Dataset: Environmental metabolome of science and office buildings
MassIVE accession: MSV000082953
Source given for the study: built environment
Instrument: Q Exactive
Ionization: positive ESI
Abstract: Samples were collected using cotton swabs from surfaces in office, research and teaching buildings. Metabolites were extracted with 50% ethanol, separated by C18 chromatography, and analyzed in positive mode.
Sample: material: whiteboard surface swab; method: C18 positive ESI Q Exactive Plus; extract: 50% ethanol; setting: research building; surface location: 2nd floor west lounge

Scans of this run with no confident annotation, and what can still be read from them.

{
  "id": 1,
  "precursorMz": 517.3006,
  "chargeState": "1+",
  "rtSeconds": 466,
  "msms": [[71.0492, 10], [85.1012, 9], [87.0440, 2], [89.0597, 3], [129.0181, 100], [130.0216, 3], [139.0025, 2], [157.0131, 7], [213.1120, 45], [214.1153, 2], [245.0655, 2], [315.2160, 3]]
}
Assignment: Best ion formula, uncertain: C26H45O10+. Estimated probability 0.79.
Peak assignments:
71.0492 C4H7O+
85.1012 C6H13+
129.0181 C5H5O4+
157.0131 C6H5O5+
213.1120 C11H17O4+

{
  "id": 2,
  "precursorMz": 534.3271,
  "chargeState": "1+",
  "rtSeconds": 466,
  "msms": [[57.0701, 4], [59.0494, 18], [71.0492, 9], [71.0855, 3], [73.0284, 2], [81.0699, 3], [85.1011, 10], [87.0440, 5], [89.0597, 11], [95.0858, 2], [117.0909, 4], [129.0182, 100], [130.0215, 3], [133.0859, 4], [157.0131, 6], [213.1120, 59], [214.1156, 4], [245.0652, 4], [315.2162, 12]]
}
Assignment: Likely formula C26H44O10 ([M+NH4]+, ion C26H48NO10+). Estimated probability 0.70.
Peak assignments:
59.0494 C3H7O+
71.0492 C4H7O+
85.1011 C6H13+
87.0440 C4H7O2+
89.0597 C4H9O2+
117.0909 C6H13O2+
129.0182 C5H5O4+
157.0131 C6H5O5+
213.1120 C11H17O4+
315.2162 C17H31O5+

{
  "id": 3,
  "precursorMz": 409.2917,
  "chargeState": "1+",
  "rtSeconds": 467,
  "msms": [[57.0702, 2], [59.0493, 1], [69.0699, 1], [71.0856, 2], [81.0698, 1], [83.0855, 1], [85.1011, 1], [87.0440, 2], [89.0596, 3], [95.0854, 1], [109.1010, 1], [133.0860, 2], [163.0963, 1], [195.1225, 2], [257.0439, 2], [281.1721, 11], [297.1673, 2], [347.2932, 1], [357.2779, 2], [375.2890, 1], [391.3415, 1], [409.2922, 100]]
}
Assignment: By mass alone: 163.0963 C7H15O4+, 133.0860 C6H13O3+, 109.1010 C8H13+, 95.0854 C7H11+, 89.0596 C4H9O2+, 87.0440 C4H7O2+, 85.1011 C6H13+, 83.0855 C6H11+, 81.0698 C6H9+, 71.0856 C5H11+, 69.0699 C5H9+, 59.0493 C3H7O+, 57.0702 C4H9+. Possible markers: 133.0860 (polyethylene glycol unit), 89.0596 (polyethylene glycol unit).
